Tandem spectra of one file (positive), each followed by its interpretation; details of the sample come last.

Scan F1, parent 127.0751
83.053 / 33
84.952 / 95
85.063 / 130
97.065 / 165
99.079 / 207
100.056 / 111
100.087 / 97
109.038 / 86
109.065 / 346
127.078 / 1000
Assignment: Mass differences fit H2O to 109.065, CH2O to 97.065. Tentative formulas, best first: C7H11O2+ (score 0.81, explains 45%). The first would be C7H10O2 as [M+H]+. If C7H11O2+: peaks explained: 109.065 C7H9O+, 99.079 C6H11O+, 97.065 C6H9O+. It comes off at 0.9 min.

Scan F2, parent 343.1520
105.040 / 147
141.056 / 60 C7H9O3+
149.060 / 63 C9H9O2+ (C11H14O3 lost)
157.066 / 74 C11H9O+ (C9H14O4 lost)
157.085 / 168 C8H13O3+ (C12H10O2 lost)
163.029 / 102
163.074 / 1000 C10H11O2+ (C10H12O3 lost)
164.077 / 113
216.039 / 59
327.136 / 70
Assignment: [M+H]+ of C20H22O5; a weak lead is Di(propylene glycol) dibenzoate, CC(COCC(C)OC(=O)c1ccccc1)OC(=O)c1ccccc1 or something close to it. It comes off at 0.9 min.
Candidates for C20H22O5 [M+H]+, with the chance of each: 0.43 Di(propylene glycol) dibenzoate, CC(COCC(C)OC(=O)c1ccccc1)OC(=O)c1ccccc1; 0.57 not listed

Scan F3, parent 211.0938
105.036 / 141
112.075 / 109
125.053 / 105
149.025 / 155 C8H5O3+ (C3H10O lost)
149.060 / 1000 C9H9O2+ (piece *CCOC(=O)c1ccccc1)
153.025 / 101
154.079 / 149
184.820 / 36
Assignment: Likely 2-(2-Hydroxyethoxy)ethyl benzoate, O=C(OCCOCCO)c1ccccc1 (C11H14O4, [M+H]+). Likely class: Benzene and substituted derivatives. This scan alone may not settle the call. It comes off at 0.9 min.
Candidates for C11H14O4 [M+H]+, with the chance of each: 0.76 2-(2-Hydroxyethoxy)ethyl benzoate, O=C(OCCOCCO)c1ccccc1; 0.24 not listed

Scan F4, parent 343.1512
105.035 / 289 C7H5O+
157.064 / 72 C11H9O+ (C9H14O4 lost)
157.082 / 234
163.074 / 1000 C10H11O2+ (C10H12O3 lost)
164.052 / 118
164.079 / 125
209.020 / 59
247.020 / 75
291.193 / 69
295.080 / 59
Assignment: [M+H]+ of C20H22O5; best candidate, uncertain: Di(propylene glycol) dibenzoate, CC(COCC(C)OC(=O)c1ccccc1)OC(=O)c1ccccc1. Likely class: Benzene and substituted derivatives. It comes off at 0.9 min.
Candidates for C20H22O5 [M+H]+, with the chance of each: 0.54 Di(propylene glycol) dibenzoate, CC(COCC(C)OC(=O)c1ccccc1)OC(=O)c1ccccc1; 0.08 2-(2-benzoyloxypropoxy)propyl benzoate, CC(COC(=O)c1ccccc1)OCC(C)OC(=O)c1ccccc1; 0.07 3-(3-benzoyloxypropoxy)propyl benzoate, O=C(OCCCOCCCOC(=O)c1ccccc1)c1ccccc1; 0.31 not listed

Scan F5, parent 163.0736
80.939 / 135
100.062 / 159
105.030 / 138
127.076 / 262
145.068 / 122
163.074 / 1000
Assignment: The ion is C10H11O2+. This scan alone may not settle the call. It comes off at 0.9 min.

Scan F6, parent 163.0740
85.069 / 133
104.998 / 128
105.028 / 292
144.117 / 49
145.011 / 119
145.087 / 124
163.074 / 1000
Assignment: Ion formula probably C10H11O2+. This scan alone may not settle the call. It comes off at 1.0 min.

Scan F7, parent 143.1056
97.060 / 47
97.098 / 75
107.086 / 103 C8H11+ (2 H2O lost)
108.079 / 17
125.044 / 54
125.096 / 190 C8H13O+ (H2O lost)
128.955 / 9
143.107 / 1000 C8H15O2+ (precursor)
Assignment: Ion C8H15O2+, likely [M+H]+ of C8H14O2; structure open. This scan alone may not settle the call. It comes off at 1.2 min.
Candidates for C8H14O2 [M+H]+, with the chance of each: 0.31 CCCC1CCCC(=O)O1; 0.07 5,5-dimethyloxepan-2-one, CC1(C)CCOC(=O)CC1; 0.07 4-butyl-2-methylidene-1,3-dioxolane, C=C1OCC(CCCC)O1; 0.05 gamma-Octanolactone, CCCCC1CCC(=O)O1; 0.50 not listed

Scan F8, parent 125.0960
83.053 / 210
97.103 / 31 C7H13+ (CO lost)
107.084 / 286 C8H11+ (H2O lost)
125.096 / 1000 C8H13O+ (precursor)
Assignment: Ion C8H13O+, likely [M+H]+ of C8H12O; structure open. It comes off at 1.2 min.
Candidates for C8H12O [M+H]+, with the chance of each: 0.18 2,3-Dimethyl-2-cyclohexen-1-one, CC1=C(C)C(=O)CCC1; 0.04 3,4,4-Trimethyl-2-cyclopenten-1-one, CC1=CC(=O)CC1(C)C; 0.04 2-prop-2-enyl-3,6-dihydro-2H-pyran, C=CCC1CC=CCO1; 0.74 not listed

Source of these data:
Source given for the study: environmental samples
Mass spectrometer: maXis
Method: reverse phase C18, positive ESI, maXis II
Treatment: cadaver decomposition
Setting: semi-arid steppe facility
Material: soil swab near human cadaver
Project: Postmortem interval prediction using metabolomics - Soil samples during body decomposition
